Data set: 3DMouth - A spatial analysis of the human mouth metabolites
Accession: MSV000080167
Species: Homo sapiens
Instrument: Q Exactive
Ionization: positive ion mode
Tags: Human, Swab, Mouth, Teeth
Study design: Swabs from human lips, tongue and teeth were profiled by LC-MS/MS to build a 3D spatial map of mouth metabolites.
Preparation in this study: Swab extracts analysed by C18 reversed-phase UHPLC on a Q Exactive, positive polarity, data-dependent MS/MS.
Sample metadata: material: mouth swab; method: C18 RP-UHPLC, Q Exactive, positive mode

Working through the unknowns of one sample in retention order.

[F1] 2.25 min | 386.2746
89.0602 (61, C4H9O2+), 103.0757 (100, C5H11O2+), 104.0789 (6), 133.0859 (65), 134.0889 (4), 147.1015 (60, C7H15O3+), 148.1046 (5), 177.1120 (26, C8H17O4+), 178.1151 (3), 191.1275 (3), 221.1380 (4), 253.1643 (5, C11H25O6+), 297.1914 (4, C13H29O7+ (loss of C4H11NO)), 341.2167 (76, C15H33O8+ (loss of C2H7N)), 342.2198 (16), 386.2744 (45, C17H40NO8+ (precursor))
Result: Ion formula probably C17H40NO8+.

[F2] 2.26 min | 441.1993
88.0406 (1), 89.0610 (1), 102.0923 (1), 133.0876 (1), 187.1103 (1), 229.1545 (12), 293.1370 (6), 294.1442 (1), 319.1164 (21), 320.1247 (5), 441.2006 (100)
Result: C23H26N6NaO2+; most likely C23H26N6O2 as [M+Na]+. No structure assigned. Likely class: Benzene and substituted derivatives. This ion alone may not settle the call.

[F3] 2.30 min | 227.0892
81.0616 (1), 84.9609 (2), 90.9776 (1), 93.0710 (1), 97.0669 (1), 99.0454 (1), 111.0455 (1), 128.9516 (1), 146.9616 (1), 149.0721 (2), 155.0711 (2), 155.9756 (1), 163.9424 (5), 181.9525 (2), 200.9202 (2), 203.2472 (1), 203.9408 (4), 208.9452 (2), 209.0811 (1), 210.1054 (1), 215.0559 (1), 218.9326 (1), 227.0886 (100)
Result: Likely inorganic or metal-containing ion. A better scan would help confirm this.
